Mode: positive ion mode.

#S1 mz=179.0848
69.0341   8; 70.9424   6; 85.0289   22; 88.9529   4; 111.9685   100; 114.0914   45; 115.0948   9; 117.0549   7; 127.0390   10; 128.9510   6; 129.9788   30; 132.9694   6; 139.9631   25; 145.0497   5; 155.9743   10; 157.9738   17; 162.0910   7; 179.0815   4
Tentative composition C6H15N2O2S+. This ion alone may not settle the call. Some main peaks are unassigned, so the spectrum may be mixed. Observed at 0.5 min.

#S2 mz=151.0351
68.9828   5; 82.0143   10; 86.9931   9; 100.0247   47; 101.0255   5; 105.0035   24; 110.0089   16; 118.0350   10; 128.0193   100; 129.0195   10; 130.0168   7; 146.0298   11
Probably not a sample metabolite as such: magnesium adduct ion, MgC5H7N2O2+. Estimated probability 0.79. Observed at 0.4 min.

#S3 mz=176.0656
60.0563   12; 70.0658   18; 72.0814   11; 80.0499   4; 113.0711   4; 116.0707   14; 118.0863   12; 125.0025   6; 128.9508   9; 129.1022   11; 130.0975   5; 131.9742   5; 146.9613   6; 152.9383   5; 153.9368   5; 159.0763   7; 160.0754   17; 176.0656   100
Fragments with one fitting formula: 113.0711 C5H9N2O+. No confident formula. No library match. Observed at 0.4 min.

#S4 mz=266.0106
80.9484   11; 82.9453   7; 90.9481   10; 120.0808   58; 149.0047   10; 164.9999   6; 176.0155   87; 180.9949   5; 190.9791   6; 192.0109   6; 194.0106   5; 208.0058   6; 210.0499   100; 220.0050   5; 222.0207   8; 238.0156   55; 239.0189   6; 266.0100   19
Probably not a sample metabolite as such: iron adduct ion, FeC10H12NO4+. A better scan would help confirm this. Estimated probability 0.72. Observed at 0.5 min.

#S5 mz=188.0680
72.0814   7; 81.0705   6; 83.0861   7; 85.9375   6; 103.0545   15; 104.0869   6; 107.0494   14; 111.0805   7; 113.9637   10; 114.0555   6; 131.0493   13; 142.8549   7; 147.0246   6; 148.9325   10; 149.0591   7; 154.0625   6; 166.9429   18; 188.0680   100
Tentative composition C9H11NNaO2+. A better scan would help confirm this. Observed at 0.5 min.

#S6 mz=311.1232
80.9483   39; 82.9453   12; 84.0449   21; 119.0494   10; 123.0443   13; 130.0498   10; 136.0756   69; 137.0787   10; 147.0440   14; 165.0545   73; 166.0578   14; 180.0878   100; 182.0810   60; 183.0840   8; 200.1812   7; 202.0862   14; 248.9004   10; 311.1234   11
Best structure, with high confidence: Glutamyltyrosine, NC(CCC(=O)NC(Cc1ccc(O)cc1)C(=O)O)C(=O)O (C14H18N2O6, [M+H]+). Estimated probability 0.90. Observed at 0.6 min.
Ranked candidates for C14H18N2O6 [M+H]+: Glutamyltyrosine, NC(CCC(=O)NC(Cc1ccc(O)cc1)C(=O)O)C(=O)O: 0.90; something else: 0.10
Peaks: 84.0449 C4H6NO+; 119.0494 C8H7O+; 123.0443 C7H7O2+; 130.0498 C5H8NO3+ (piece *C(=O)CCC(N)C(=O)O); 136.0756 C8H10NO+ tyrosine immonium; 147.0440 C9H7O2+; 165.0545 C9H9O3+ (piece *C(Cc1ccc(O)cc1)C(=O)O); 182.0810 C9H12NO3+ (piece *NC(Cc1ccc(O)cc1)C(=O)O); 202.0862 C12H12NO2+; 311.1234 C14H19N2O6+ (precursor)

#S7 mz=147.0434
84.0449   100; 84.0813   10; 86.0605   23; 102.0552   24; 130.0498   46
Ion formula C9H7O2+; adduct and structure open. A better scan would help confirm this. Some main peaks are unassigned, so the spectrum may be mixed. Observed at 0.4 min.

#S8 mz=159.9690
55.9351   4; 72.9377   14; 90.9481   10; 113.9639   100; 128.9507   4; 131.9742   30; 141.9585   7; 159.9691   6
Reads as inorganic or metal-containing ion. Estimated probability 0.80. Observed at 0.4 min.

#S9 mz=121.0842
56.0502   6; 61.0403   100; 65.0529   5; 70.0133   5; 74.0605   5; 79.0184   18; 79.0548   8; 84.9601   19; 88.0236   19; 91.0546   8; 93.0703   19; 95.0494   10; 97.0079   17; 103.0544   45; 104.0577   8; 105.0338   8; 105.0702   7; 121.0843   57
Tentative composition C8H10N+. What was isolated is the M+1 isotope of that ion. Observed at 0.6 min.

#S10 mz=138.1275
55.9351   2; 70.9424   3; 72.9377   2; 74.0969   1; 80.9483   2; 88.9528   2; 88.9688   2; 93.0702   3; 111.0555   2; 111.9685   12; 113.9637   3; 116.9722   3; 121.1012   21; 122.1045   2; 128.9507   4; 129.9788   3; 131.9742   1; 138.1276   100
Ion formula C9H16N+; adduct and structure open. Observed at 0.5 min.

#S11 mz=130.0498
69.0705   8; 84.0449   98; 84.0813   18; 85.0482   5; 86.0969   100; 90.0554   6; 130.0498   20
Ion formula C5H8NO3+; adduct and structure open. May be an in-source fragment. Observed at 0.3 min.

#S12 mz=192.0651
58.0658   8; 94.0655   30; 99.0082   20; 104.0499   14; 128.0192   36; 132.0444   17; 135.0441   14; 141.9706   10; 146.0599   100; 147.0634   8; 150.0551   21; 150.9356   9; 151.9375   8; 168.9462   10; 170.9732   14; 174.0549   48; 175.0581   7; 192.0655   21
[M+H]+ of C10H9NO3; best candidate, uncertain: 4-anilino-4-oxobut-2-enoic acid, O=C(O)C=CC(=O)Nc1ccccc1. Estimated probability 0.67. Observed at 0.5 min.
Ranked candidates for C10H9NO3 [M+H]+: 4-anilino-4-oxobut-2-enoic acid, O=C(O)C=CC(=O)Nc1ccccc1: 0.67; something else: 0.33
Peaks: 94.0655 C6H8N+ loss of C4H2O3; 99.0082 C4H3O3+ loss of C6H7N; 104.0499 C7H6N+ loss of C3H4O3; 132.0444 C8H6NO+ loss of C2H4O2; 135.0441 C8H7O2+ loss of C2H3NO; 146.0599 C9H8NO+ loss of CH2O2; 150.0551 C8H8NO2+ loss of C2H2O; 174.0549 C10H8NO2+ loss of H2O; 192.0655 C10H10NO3+ (precursor)

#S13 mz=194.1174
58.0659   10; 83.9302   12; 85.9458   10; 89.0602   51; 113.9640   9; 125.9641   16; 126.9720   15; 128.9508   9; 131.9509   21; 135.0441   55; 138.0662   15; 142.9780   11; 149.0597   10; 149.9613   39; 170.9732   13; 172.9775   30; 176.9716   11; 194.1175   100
Ion formula C11H16NO2+; adduct and structure open. A better scan would help confirm this. Observed at 0.5 min.

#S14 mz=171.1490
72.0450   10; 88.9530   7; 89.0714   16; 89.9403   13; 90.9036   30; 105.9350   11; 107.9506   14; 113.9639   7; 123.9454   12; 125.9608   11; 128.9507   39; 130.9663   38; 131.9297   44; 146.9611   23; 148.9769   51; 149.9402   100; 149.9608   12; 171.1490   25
Tentative composition C9H19N2O+. A better scan would help confirm this. Some main peaks are unassigned, so the spectrum may be mixed. Observed at 0.5 min.

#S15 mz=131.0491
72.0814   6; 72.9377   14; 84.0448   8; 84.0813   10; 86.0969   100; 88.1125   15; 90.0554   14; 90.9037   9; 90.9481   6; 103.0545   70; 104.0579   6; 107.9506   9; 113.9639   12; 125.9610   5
Precursor loses CO to 103.0545. Fragments with one fitting formula: 103.0545 C8H7+, 84.0813 C5H10N+. No confident formula. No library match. Observed at 0.5 min.

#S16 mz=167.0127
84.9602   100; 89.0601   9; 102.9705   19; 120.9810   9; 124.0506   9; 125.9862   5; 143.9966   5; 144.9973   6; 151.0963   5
Reads as inorganic or metal-containing ion. Estimated probability 0.80. Observed at 0.4 min.

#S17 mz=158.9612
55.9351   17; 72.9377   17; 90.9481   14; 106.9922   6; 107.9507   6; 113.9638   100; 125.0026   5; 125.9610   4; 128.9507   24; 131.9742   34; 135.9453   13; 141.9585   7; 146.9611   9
Reads as inorganic or metal-containing ion. Estimated probability 0.80. Observed at 0.5 min.

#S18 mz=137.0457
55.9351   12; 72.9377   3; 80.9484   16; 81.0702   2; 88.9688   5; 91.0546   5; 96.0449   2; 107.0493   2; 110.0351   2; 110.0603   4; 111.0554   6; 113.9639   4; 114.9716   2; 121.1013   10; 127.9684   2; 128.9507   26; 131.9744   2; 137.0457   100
Ion formula C5H5N4O+; adduct and structure open. A better scan would help confirm this. Observed at 0.4 min.

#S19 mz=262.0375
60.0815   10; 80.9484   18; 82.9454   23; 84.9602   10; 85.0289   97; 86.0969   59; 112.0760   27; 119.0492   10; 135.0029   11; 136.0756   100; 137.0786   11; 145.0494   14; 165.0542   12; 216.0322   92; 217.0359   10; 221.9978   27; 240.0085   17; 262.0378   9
[M+H]+ of C9H11NO6S; best candidate, uncertain: tyrosine O-sulfate, NC(Cc1ccc(OS(=O)(=O)O)cc1)C(=O)O. Likely class: Carboxylic acids and derivatives. Estimated probability 0.64. Observed at 0.4 min.
Ranked candidates for C9H11NO6S [M+H]+: tyrosine O-sulfate, NC(Cc1ccc(OS(=O)(=O)O)cc1)C(=O)O: 0.64; N-sulfotyrosine, O=C(O)C(Cc1ccc(O)cc1)NS(=O)(=O)O: 0.08; something else: 0.28
Peaks: 85.0289 C4H5O2+; 112.0760 C6H10NO+; 119.0492 C8H7O+; 136.0756 C8H10NO+; 145.0494 C6H9O4+; 165.0542 C9H9O3+ loss of H3NO3S; 216.0322 C8H10NO4S+ loss of CH2O2; 262.0378 C9H12NO6S+ (precursor)

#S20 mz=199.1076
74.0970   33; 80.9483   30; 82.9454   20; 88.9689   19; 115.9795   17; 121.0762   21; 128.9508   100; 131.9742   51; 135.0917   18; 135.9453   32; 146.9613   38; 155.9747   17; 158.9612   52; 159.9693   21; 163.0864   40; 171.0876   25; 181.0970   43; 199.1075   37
C9H15N2O3+; most likely C9H14N2O3 as [M+H]+. No structure assigned. Some main peaks are unassigned, so the spectrum may be mixed. Observed at 0.5 min.

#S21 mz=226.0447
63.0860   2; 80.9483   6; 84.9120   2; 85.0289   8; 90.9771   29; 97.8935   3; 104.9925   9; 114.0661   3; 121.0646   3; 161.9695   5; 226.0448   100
Reads as inorganic or metal-containing ion. A better scan would help confirm this. Estimated probability 0.78. Observed at 0.4 min.

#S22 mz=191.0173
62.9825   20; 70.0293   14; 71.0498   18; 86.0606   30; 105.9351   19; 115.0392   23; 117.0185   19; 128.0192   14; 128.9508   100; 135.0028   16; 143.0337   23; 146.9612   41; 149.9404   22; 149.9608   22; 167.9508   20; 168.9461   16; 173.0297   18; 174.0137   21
Reads as inorganic or metal-containing ion. A better scan would help confirm this. Estimated probability 0.78. Observed at 0.4 min.

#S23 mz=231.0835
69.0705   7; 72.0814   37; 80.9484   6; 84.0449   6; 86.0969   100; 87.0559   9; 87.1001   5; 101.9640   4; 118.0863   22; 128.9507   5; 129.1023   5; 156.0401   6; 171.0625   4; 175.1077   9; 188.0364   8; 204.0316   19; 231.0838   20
No confident formula. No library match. Observed at 0.3 min.

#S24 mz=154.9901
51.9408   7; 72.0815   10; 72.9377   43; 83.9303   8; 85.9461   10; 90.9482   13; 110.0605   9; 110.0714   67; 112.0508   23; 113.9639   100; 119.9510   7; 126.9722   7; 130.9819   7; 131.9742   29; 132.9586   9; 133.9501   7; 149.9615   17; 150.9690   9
Reads as inorganic or metal-containing ion. Estimated probability 0.80. Observed at 0.5 min.

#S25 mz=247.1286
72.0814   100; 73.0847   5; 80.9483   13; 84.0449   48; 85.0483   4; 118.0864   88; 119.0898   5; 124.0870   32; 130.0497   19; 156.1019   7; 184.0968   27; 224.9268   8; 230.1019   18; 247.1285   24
[M+H]+ of C10H18N2O5; best candidate, uncertain: gamma-glutamylvaline, CC(C)C(NC(=O)CCC(N)C(=O)O)C(=O)O. Estimated probability 0.69. Observed at 0.5 min.
Ranked candidates for C10H18N2O5 [M+H]+: gamma-glutamylvaline, CC(C)C(NC(=O)CCC(N)C(=O)O)C(=O)O: 0.69; 2-amino-5-[[(1S)-1-carboxybutyl]amino]-5-oxopentanoic acid, CCCC(NC(=O)CCC(N)C(=O)O)C(=O)O: 0.04; something else: 0.27
Peaks: 72.0814 C4H10N+; 84.0449 C4H6NO+; 118.0864 C5H12NO2+; 130.0497 C5H8NO3+; 156.1019 C8H14NO2+ loss of C2H5NO3; 184.0968 C9H14NO3+ loss of CH5NO2; 230.1019 C10H16NO5+ loss of NH3; 247.1285 C10H19N2O5+ (precursor)

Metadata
Species: Homo sapiens
Mass spectrometer: Q Exactive
Material: blood plasma
Project: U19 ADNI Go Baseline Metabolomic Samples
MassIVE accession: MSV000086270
